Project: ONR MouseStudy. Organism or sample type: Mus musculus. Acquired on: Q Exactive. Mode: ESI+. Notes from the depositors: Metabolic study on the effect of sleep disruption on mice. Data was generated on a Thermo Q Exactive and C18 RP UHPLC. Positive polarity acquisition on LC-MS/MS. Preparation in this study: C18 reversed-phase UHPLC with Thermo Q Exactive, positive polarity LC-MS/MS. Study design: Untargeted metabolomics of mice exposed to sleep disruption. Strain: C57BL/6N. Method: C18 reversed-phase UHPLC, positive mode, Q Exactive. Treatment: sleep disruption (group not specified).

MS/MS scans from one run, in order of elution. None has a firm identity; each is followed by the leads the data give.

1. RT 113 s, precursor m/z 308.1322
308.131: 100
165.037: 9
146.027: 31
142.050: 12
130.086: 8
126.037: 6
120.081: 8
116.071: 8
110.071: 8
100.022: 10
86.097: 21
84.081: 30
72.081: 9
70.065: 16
Formula candidates: C16H22NO3S+ 0.77. If right, neutral C16H21NO3S, [M+H]+. Under C16H22NO3S+: assigned ions: 165.037 C9H9OS+, 146.027 C5H8NO2S+, 142.050 C6H8NO3+, 130.086 C6H12NO2+, 126.037 C6H8NS+, 120.081 C8H10N+, 116.071 C5H10NO2+, 100.022 C4H6NS+, 86.097 C5H12N+, 84.081 C5H10N+, 72.081 C4H10N+, 70.065 C4H8N+. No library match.

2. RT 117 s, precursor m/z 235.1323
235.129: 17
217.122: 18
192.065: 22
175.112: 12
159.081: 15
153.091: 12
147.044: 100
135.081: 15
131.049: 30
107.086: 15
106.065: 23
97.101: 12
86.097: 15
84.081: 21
Precursor loses H2O to 217.122, C2H4O2 to 175.112. Low-mass fragments fit 107.086 C8H11+, 97.101 C7H13+, 86.097 C5H12N+, 84.081 C5H10N+. No confident formula. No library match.

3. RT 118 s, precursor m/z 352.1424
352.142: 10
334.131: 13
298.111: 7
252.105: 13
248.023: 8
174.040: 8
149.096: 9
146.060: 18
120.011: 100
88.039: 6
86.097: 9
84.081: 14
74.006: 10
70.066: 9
Likely calcium adduct ion: CaC17H25N2O2Na+. Estimated probability 0.51.

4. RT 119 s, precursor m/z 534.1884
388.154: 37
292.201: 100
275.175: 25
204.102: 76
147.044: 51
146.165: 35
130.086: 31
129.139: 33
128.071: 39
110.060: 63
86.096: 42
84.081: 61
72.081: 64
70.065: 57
Low-mass fragments fit 146.165 C7H20N3+, 129.139 C7H17N2+, 86.096 C5H12N+, 84.081 C5H10N+, 72.081 C4H10N+, 70.065 C4H8N+. No confident formula. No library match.

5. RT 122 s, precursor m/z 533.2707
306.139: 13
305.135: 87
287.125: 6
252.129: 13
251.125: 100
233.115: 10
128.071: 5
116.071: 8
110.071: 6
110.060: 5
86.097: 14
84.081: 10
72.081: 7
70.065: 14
Low-mass fragments fit 116.071 C5H10NO2+, 86.097 C5H12N+, 84.081 C5H10N+, 72.081 C4H10N+, 70.065 C4H8N+. No confident formula. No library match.

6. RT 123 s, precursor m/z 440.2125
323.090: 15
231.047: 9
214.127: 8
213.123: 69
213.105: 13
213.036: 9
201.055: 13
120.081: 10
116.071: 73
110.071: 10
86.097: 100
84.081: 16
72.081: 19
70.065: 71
Tentative composition C19H30N5O7+. Estimated probability 0.69.
Peaks: 70.065 = C4H8N+ | 72.081 = C4H10N+ | 84.081 = C5H10N+ | 86.097 = C5H12N+ | 110.071 = C5H8N3+ | 116.071 = C5H10NO2+ | 120.081 = C8H10N+ | 201.055 = C12H9O3+ | 213.123 = C10H17N2O3+

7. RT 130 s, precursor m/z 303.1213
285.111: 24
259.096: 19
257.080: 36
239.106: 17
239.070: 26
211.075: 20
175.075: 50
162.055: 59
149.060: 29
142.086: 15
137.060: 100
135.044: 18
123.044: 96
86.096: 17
Precursor loses H2O to 285.111, C2H6O to 257.080, CH2O2 + H2O to 239.106. Formula candidates: C11H20N4O4P+ 0.74. If right, neutral C11H19N4O4P, [M+H]+. Under C11H20N4O4P+: fragments: 285.111 C11H18N4O3P+, 259.096 C9H16N4O3P+, 257.080 C9H14N4O3P+, 86.096 C5H12N+. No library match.

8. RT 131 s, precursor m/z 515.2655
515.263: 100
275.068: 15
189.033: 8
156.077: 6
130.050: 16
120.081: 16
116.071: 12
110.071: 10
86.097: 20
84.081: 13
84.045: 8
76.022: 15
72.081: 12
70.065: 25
Low-mass fragments fit 130.050 C5H8NO3+, 120.081 C8H10N+, 116.071 C5H10NO2+, 86.097 C5H12N+, 84.081 C5H10N+, 84.045 C4H6NO+, 72.081 C4H10N+, 70.065 C4H8N+. No confident formula. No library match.
